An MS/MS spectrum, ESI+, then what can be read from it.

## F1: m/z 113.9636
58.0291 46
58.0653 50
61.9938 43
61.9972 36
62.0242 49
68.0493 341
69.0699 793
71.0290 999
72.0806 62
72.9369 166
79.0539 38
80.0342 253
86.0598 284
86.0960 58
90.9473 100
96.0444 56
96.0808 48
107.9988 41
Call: Reads as iron adduct ion (FeC2H4NO+). This scan alone may not settle the call. (p = 0.95). Elutes at 14.6 min.

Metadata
Species: Nicotiana benthamiana
MS platform: Q Exactive
Genotype: transient expression of PmSPS1 and CYP719A26
Data set: Transient expression of SPS, KOMT1, and CYP719A26 from kava
